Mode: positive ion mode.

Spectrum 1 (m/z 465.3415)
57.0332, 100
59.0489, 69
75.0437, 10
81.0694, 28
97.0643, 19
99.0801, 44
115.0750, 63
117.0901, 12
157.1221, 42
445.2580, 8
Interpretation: Likely formula C24H48O8 ([M+H]+, ion C24H49O8+). Elutes at 1013 s.
Annotated peaks: 57.0332 = C3H5O+ | 59.0489 = C3H7O+ | 75.0437 = C3H7O2+ | 81.0694 = C6H9+ | 97.0643 = C6H9O+ | 99.0801 = C6H11O+ | 115.0750 = C6H11O2+ | 117.0901 = C6H13O2+ | 157.1221 = C9H17O2+
Possible structures (probability): C=CCOCC(C)OCC(C)OCC(C)OCC(C)OCC(C)OCC(C)OCC(C)O as [M+H]+ (in silico), p=16% | PPG (8), CC(O)COC(C)COC(C)COC(C)COC(C)COC(C)COC(C)COC(C)CO as [M+H-H2O]+, p=10% | not listed, p=74%

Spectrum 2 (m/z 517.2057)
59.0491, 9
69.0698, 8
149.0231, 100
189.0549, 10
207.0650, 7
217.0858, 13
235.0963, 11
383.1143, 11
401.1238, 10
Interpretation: Likely formula C27H32O10 ([M+H]+, ion C27H33O10+). Elutes at 1014 s.
Annotated peaks: 59.0491 = C3H7O+ | 69.0698 = C5H9+ | 149.0231 = C8H5O3+ | 189.0549 = C11H9O3+ | 207.0650 = C11H11O4+ | 217.0858 = C13H13O3+ | 235.0963 = C13H15O4+

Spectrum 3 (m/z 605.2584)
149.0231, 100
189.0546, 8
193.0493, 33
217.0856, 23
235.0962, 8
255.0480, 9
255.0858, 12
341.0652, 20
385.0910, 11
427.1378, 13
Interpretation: Likely formula C31H40O12 ([M+H]+, ion C31H41O12+). Elutes at 1019 s.
Annotated peaks: 149.0231 = C8H5O3+ | 189.0546 = C11H9O3+ | 193.0493 = C10H9O4+ | 217.0856 = C13H13O3+ | 235.0962 = C13H15O4+ | 255.0858 = C12H15O6+ | 341.0652 = C18H13O7+ | 385.0910 = C20H17O8+ | 427.1378 = C23H23O8+

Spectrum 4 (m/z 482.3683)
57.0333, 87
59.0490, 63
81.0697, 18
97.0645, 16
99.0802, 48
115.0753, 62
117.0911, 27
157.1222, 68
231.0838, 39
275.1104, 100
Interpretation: The ion is C24H52NO8+. Another ion of the same compound would help confirm this. Elutes at 1020 s.
Annotated peaks: 57.0333 = C3H5O+ | 59.0490 = C3H7O+ | 81.0697 = C6H9+ | 97.0645 = C6H9O+ | 99.0802 = C6H11O+ | 115.0753 = C6H11O2+ | 117.0911 = C6H13O2+ | 157.1222 = C9H17O2+

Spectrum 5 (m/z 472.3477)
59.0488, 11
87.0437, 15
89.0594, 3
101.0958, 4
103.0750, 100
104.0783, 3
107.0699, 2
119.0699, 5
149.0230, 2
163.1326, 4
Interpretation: By mass alone: 119.0699 C5H11O3+, 103.0750 C5H11O2+, 87.0437 C4H7O2+, 59.0488 C3H7O+. Elutes at 1023 s.

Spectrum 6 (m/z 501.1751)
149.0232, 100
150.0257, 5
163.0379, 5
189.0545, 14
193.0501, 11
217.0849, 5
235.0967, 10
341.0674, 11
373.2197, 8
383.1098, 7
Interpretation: Likely formula C26H28O10 ([M+H]+, ion C26H29O10+). Elutes at 1026 s.
Annotated peaks: 149.0232 = C8H5O3+ | 163.0379 = C9H7O3+ | 189.0545 = C11H9O3+ | 217.0849 = C13H13O3+ | 235.0967 = C13H15O4+

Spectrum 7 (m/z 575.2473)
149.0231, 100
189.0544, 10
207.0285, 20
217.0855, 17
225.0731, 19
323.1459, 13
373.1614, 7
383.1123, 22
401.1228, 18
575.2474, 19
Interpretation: Likely formula C28H40O11 ([M+Na]+, ion C28H40NaO11+). A better scan would help confirm this. Elutes at 1032 s.
Annotated peaks: 149.0231 = C8H5O3+ | 189.0544 = C11H9O3+ | 207.0285 = C10H7O5+ | 217.0855 = C13H13O3+ | 225.0731 = C9H14NaO5+ | 323.1459 = C15H24NaO6+ | 373.1614 = C19H26NaO6+ | 575.2474 = C28H40NaO11+ precursor

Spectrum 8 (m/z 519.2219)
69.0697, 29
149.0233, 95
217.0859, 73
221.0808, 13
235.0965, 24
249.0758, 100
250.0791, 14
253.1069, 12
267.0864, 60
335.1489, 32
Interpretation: By mass alone: 69.0697 C5H9+. Elutes at 1037 s.

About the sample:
Source given for the study: environmental samples
Instrument: Q Exactive
Preparation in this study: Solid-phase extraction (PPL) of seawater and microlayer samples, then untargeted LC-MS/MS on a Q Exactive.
Setting: seaspray mesocosm
Extract: solid-phase extraction (PPL)
Material: filter
Dataset: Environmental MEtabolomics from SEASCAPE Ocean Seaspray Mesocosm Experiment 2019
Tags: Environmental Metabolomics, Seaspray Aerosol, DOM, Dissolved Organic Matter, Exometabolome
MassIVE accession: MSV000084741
